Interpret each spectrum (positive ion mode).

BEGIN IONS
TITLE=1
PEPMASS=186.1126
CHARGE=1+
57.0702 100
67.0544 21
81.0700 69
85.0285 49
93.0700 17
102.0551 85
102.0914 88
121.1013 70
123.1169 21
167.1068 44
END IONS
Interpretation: C9H16NO3+; most likely C9H15NO3 as [M+H]+. No structure assigned. tR 84 s.
Peak assignments: m/z 102.0914 C5H12NO+ (C4H4O2 lost); m/z 102.0551 C4H8NO2+ (C5H8O lost); m/z 93.0700 C7H9+ (C2H7NO3 lost); m/z 85.0285 C4H5O2+ (C5H11NO lost); m/z 81.0700 C6H9+ (C3H7NO3 lost); m/z 67.0544 C5H7+ (C4H9NO3 lost); m/z 57.0702 C4H9+ (C5H7NO3 lost)
Candidates for C9H15NO3 [M+H]+, with the chance of each: CC(=O)CC(=O)NC(=O)CC(C)C (in silico), p=7%; 2-methyl-N-(3-oxobutanoyl)butanamide, CCC(C)C(=O)NC(=O)CC(C)=O, p=6%; N-(3-oxobutanoyl)pentanamide, CCCCC(=O)NC(=O)CC(C)=O, p=4%; something else, p=83%

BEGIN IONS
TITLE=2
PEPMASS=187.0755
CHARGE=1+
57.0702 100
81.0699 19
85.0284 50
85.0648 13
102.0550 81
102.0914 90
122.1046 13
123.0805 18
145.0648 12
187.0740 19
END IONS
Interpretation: Ion formula probably C12H11O2+. tR 82 s.

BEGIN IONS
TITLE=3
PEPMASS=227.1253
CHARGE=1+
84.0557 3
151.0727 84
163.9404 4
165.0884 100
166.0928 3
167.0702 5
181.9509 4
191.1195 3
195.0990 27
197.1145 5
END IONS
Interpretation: Ion formula probably C10H20NaO4+. This spectrum alone may not be enough to confirm it. tR 82 s.
Peak assignments: m/z 197.1145 C9H18NaO3+ (CH2O lost); m/z 195.0990 C9H16NaO3+ (CH4O lost); m/z 165.0884 C8H14NaO2+ (C2H6O2 lost); m/z 151.0727 C7H12NaO2+ (C3H8O2 lost)

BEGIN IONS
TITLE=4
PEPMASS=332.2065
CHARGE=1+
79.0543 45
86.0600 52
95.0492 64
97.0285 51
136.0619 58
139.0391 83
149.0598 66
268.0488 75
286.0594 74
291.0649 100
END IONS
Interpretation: The ion is C16H30NO6+. A better scan would help confirm this. tR 75 s.
Peak assignments: m/z 149.0598 C9H9O2+ (C7H21NO4 lost); m/z 139.0391 C7H7O3+ (C9H23NO3 lost); m/z 97.0285 C5H5O2+; m/z 95.0492 C6H7O+; m/z 79.0543 C6H7+

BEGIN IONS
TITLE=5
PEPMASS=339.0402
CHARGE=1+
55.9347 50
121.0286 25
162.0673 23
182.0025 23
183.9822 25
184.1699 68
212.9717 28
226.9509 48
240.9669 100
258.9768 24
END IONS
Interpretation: Likely iron adduct ion: FeC13H17NO6+. tR 93 s.

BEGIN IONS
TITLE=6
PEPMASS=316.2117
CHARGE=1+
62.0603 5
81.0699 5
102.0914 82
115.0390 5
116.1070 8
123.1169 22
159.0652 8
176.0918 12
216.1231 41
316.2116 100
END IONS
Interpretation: [M+H]+ of C16H29NO5; a weak lead is COC(=O)CCC(=O)OCCN1C(C)(C)CC(O)CC1(C)C or something close to it. tR 92 s.
Peak assignments: m/z 316.2116 C16H30NO5+ (precursor); m/z 216.1231 C10H18NO4+ (C6H12O lost); m/z 176.0918 C7H14NO4+ (C9H16O lost); m/z 159.0652 C7H11O4+ (C9H19NO lost); m/z 123.1169 C9H15+ (C7H15NO5 lost); m/z 116.1070 C6H14NO+; m/z 115.0390 C5H7O3+; m/z 102.0914 C5H12NO+; m/z 81.0699 C6H9+; m/z 62.0603 C2H8NO+
Candidates for C16H29NO5 [M+H]+, with the chance of each: COC(=O)CCC(=O)OCCN1C(C)(C)CC(O)CC1(C)C, p=17%; C=C(CC(=O)OC)OOCCN1C(C)(C)CC(O)CC1(C)C, p=6%; COC(=O)CCC(=O)OCCN1C(C)(C)CCC(O)C1(C)C, p=5%; COC(=O)CCC(=O)OC1CC(C)(C)N(CCO)C(C)(C)C1 (in silico), p=3%; something else, p=69%

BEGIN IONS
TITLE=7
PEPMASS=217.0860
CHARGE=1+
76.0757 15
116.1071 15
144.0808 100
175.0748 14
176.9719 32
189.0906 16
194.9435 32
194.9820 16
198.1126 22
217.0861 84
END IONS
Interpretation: The ion is C13H13O3+. This ion alone may not settle the call. tR 100 s.

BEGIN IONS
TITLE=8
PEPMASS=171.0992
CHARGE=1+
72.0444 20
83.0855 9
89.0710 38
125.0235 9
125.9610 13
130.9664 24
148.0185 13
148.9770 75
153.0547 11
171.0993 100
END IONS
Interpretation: No confident formula. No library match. tR 96 s.

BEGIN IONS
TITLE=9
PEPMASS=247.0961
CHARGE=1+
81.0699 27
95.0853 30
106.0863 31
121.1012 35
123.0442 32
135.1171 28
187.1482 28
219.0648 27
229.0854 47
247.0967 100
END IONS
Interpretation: C14H15O4+; most likely C14H14O4 as [M+H]+. No structure assigned. A better scan would help confirm this. tR 84 s.
Peak assignments: m/z 247.0967 C14H15O4+ (precursor); m/z 229.0854 C14H13O3+ (H2O lost); m/z 219.0648 C12H11O4+ (C2H4 lost); m/z 123.0442 C7H7O2+ (C7H8O2 lost); m/z 95.0853 C7H11+ (C7H4O4 lost); m/z 81.0699 C6H9+ (C8H6O4 lost)
Candidates for C14H14O4 [M+H]+, with the chance of each: CC=CC=CC(=O)C1=C(C)C(=O)C(O)=C(C)C1=O, p=45%; CC=CC=CC(=O)c1cc(C=O)c(OC)cc1O, p=6%; CC=CC=CC(=O)CC1=CC(=O)C(C)=C(O)C1=O, p=5%; something else, p=44%

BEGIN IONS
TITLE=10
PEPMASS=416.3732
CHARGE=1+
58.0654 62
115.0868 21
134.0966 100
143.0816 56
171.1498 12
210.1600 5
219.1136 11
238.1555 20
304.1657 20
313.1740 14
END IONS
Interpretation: Ion formula probably C24H50NO4+. A better scan would help confirm this. tR 73 s.
Peak assignments: m/z 134.0966 C9H12N+; m/z 58.0654 C3H8N+
Candidates for C24H46O4 [M+NH4]+, with the chance of each: Dilauroyl peroxide, CCCCCCCCCCCC(=O)OOC(=O)CCCCCCCCCCC, p=24%; something else, p=76%

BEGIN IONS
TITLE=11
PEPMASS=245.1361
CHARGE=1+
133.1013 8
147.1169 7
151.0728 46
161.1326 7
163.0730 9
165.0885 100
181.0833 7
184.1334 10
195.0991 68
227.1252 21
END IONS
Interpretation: Ion formula probably C8H17N6O3+. tR 70 s.
Peak assignments: m/z 227.1252 C8H15N6O2+ (H2O lost); m/z 195.0991 C7H11N6O+ (CH6O2 lost); m/z 181.0833 C6H9N6O+ (C2H8O2 lost); m/z 165.0885 C6H9N6+ (C2H8O3 lost); m/z 163.0730 C6H7N6+ (C2H10O3 lost)

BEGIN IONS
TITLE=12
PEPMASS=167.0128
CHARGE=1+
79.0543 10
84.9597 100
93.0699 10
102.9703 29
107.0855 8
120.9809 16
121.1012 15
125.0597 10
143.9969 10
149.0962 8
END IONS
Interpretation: Likely inorganic or metal-containing ion. A better scan would help confirm this. tR 77 s.

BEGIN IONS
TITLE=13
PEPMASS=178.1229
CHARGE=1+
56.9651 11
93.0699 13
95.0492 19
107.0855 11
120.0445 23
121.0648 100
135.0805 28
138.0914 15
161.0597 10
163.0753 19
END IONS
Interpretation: C11H16NO+; most likely C11H15NO as [M+H]+. No structure assigned. tR 90 s.
Peak assignments: m/z 138.0914 C8H12NO+ (C3H4 lost); m/z 135.0805 C9H11O+ (C2H5N lost); m/z 121.0648 C8H9O+ (C3H7N lost); m/z 120.0445 C7H6NO+ (C4H10 lost); m/z 107.0855 C8H11+ (C3H5NO lost); m/z 95.0492 C6H7O+ (C5H9N lost); m/z 93.0699 C7H9+ (C4H7NO lost)

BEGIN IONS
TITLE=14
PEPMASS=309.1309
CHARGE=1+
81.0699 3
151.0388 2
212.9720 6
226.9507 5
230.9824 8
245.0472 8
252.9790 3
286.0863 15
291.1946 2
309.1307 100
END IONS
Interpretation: Ion formula probably C14H22NaO6+. This ion alone may not settle the call. tR 102 s.

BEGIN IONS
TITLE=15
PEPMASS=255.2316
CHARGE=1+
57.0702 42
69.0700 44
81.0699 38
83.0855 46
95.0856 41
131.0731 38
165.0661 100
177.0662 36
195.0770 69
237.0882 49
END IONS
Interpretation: Small ions: 95.0856 C7H11+, 83.0855 C6H11+, 81.0699 C6H9+, 69.0700 C5H9+, 57.0702 C4H9+. No confident formula. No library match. tR 71 s.

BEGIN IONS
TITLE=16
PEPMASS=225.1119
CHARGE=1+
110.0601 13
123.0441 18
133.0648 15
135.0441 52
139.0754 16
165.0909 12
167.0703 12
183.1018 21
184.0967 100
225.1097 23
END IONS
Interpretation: C12H17O4+; most likely C12H16O4 as [M+H]+. No structure assigned. tR 97 s.
Peak assignments: m/z 225.1097 C12H17O4+ (precursor); m/z 183.1018 C10H15O3+ (C2H2O lost); m/z 167.0703 C9H11O3+ (C3H6O lost); m/z 165.0909 C10H13O2+ (C2H4O2 lost); m/z 139.0754 C8H11O2+ (C4H6O2 lost); m/z 135.0441 C8H7O2+ (C4H10O2 lost); m/z 133.0648 C9H9O+ (C3H8O3 lost); m/z 123.0441 C7H7O2+ (C5H10O2 lost)
Candidates for C12H16O4 [M+H]+, with the chance of each: 1-(1,3-Dihydro-4-hydroxy-1-isobenzofuran, CC(O)C(O)CC1OCc2c(O)cccc21, p=6%; Vaccinol L, CC(O)C(O)CCc1cccc(O)c1C=O, p=5%; something else, p=89%

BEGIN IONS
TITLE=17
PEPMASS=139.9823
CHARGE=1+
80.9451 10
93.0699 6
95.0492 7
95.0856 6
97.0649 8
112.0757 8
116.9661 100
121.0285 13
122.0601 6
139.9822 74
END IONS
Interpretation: No confident formula. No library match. tR 94 s.

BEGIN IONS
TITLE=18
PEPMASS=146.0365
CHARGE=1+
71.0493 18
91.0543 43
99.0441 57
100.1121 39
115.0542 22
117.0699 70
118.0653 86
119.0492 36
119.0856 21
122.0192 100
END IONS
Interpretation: Small ions: 71.0493 C4H7O+. No confident formula. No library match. tR 95 s.

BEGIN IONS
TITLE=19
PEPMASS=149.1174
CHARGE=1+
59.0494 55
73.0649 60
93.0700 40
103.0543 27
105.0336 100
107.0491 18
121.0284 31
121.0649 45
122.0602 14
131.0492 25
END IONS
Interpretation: C7H17O3+; most likely C7H16O3 as [M+H]+. No structure assigned. tR 88 s.

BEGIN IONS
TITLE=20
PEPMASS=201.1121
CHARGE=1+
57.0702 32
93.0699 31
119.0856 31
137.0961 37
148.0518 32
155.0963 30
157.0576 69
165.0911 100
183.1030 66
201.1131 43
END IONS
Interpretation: C10H17O4+; most likely C10H16O4 as [M+H]+. No structure assigned. tR 101 s.
Peak assignments: m/z 201.1131 C10H17O4+ (precursor); m/z 165.0911 C10H13O2+ (2 H2O lost); m/z 137.0961 C9H13O+ (CH2O2 + H2O lost); m/z 119.0856 C9H11+ (CH6O4 lost); m/z 93.0699 C7H9+ (C3H8O4 lost); m/z 57.0702 C4H9+ (C6H8O4 lost)

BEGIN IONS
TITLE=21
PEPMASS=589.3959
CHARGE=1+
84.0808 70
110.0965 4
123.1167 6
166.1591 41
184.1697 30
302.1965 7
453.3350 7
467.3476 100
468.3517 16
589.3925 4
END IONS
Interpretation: Small ions: 166.1591 C11H20N+, 123.1167 C9H15+, 84.0808 C5H10N+. Often a marker: 84.0808 (lysine or pipecolate immonium); isomers are possible. Candidate ion formulas, none certain: C32H53N4O6+ (90% of fragment height). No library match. tR 91 s.

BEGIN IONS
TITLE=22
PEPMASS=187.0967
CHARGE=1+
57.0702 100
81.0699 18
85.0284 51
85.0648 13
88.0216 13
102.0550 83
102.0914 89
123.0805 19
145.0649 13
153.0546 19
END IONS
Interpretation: Ion formula probably C9H15O4+. tR 88 s.

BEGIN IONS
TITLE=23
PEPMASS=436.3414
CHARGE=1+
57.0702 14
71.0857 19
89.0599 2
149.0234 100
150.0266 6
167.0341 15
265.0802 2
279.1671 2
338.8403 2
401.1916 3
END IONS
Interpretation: C26H46NO4+; most likely C26H42O4 as [M+NH4]+. No structure assigned. Likely class: Benzene and substituted derivatives. tR 93 s.
Peak assignments: m/z 167.0341 C8H7O4+; m/z 149.0234 C8H5O3+; m/z 71.0857 C5H11+; m/z 57.0702 C4H9+
Candidates for C26H42O4 [M+NH4]+, with the chance of each: Dinonyl phthalate, CCCCCCCCCOC(=O)c1ccccc1C(=O)OCCCCCCCCC, p=11%; Octyl decyl phthalate, CCCCCCCCCCOC(=O)c1ccccc1C(=O)OCCCCCCCC, p=5%; 1-O-heptyl 2-O-undecyl benzene-1,2-dicarboxylate, CCCCCCCCCCCOC(=O)c1ccccc1C(=O)OCCCCCCC, p=4%; bis(2-ethylheptyl) benzene-1,2-dicarboxylate, CCCCCC(CC)COC(=O)c1ccccc1C(=O)OCC(CC)CCCCC, p=3%; something else, p=77%

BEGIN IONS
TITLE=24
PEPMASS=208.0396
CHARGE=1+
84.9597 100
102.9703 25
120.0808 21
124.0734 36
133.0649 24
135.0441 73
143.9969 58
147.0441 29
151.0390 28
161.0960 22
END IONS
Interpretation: Likely inorganic or metal-containing ion. A better scan would help confirm this. tR 84 s.

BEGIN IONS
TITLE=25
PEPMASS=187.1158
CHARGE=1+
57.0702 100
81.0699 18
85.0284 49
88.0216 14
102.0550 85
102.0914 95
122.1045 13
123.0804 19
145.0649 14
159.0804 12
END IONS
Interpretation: The ion is C9H16NO3+. The selected precursor is its M+1 isotope peak. tR 99 s.

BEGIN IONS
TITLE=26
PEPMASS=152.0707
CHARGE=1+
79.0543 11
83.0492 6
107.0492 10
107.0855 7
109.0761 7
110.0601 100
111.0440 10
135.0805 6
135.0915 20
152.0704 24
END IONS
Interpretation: C8H10NO2+; most likely C8H9NO2 as [M+H]+. No structure assigned. tR 73 s.
Peak assignments: m/z 152.0704 C8H10NO2+ (precursor); m/z 111.0440 C6H7O2+ (C2H3N lost); m/z 110.0601 C6H8NO+ (C2H2O lost); m/z 107.0492 C7H7O+ (CH3NO lost); m/z 83.0492 C5H7O+ (C3H3NO lost); m/z 79.0543 C6H7+ (C2H3NO2 lost)
Candidates for C8H9NO2 [M+H]+, with the chance of each: Acetaminophen, CC(=O)Nc1ccc(O)cc1, p=30%; 3-Acetamidophenol, CC(=O)Nc1cccc(O)c1, p=17%; something else, p=53%

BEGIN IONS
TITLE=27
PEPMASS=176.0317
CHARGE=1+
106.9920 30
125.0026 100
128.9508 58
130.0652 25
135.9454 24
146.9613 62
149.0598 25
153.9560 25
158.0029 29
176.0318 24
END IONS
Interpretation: The ion is C7H7NNaO3+. This ion alone may not settle the call. Some main peaks are unassigned, so the spectrum may be mixed. tR 83 s.

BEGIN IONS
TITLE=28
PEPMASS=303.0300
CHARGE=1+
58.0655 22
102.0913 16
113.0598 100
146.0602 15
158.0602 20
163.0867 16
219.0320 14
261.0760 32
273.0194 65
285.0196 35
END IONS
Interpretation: C12H13Cl2N2O3+; most likely C12H12Cl2N2O3 as [M+H]+. No structure assigned. tR 71 s.
Peak assignments: m/z 285.0196 C12H11Cl2N2O2+ (H2O lost); m/z 273.0194 C11H11Cl2N2O2+ (CH2O lost); m/z 219.0320 C11H8ClN2O+ (CH5ClO2 lost); m/z 163.0867 C9H11N2O+ (C3H2Cl2O2 lost); m/z 158.0602 C10H8NO+ (C2H5Cl2NO2 lost); m/z 146.0602 C9H8NO+ (C3H5Cl2NO2 lost); m/z 113.0598 C6H9O2+ (C6H4Cl2N2O lost); m/z 58.0655 C3H8N+

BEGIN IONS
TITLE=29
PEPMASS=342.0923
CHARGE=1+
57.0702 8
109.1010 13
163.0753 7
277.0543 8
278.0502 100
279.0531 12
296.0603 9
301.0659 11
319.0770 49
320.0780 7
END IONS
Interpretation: Small ions: 109.1010 C8H13+, 57.0702 C4H9+. No confident formula. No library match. tR 98 s.

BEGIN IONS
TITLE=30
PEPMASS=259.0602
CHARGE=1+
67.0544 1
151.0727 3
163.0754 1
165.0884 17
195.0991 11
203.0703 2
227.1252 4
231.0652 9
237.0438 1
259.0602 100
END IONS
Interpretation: The ion is C14H11O5+. A better scan would help confirm this. tR 96 s.

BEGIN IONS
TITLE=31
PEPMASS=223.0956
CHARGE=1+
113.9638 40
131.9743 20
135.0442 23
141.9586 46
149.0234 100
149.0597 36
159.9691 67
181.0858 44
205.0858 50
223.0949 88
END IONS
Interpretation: Mass differences fit H2O to 205.0858, C2H2O to 181.0858. No confident formula. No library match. tR 80 s.

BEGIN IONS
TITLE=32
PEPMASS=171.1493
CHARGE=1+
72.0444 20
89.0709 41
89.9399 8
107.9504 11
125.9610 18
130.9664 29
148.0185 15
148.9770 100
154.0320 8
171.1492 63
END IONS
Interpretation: Ion formula probably C9H19N2O+. Some main peaks are unassigned, so the spectrum may be mixed. tR 77 s.

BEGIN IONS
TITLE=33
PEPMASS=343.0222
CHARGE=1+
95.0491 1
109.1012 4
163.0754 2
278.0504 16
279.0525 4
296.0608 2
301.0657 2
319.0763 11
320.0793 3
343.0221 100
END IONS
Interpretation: Ion formula probably C12H14Cl2N2NaO4+. This ion alone may not settle the call. tR 74 s.

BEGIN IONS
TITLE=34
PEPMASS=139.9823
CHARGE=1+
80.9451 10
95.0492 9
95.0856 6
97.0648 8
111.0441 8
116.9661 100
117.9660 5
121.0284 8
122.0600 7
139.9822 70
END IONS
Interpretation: No confident formula. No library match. tR 72 s.

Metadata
Instrument: Q Exactive
Method: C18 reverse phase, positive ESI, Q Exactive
Run type: blank
Data set: Chemical and Genetic Fungal Diversity
Repository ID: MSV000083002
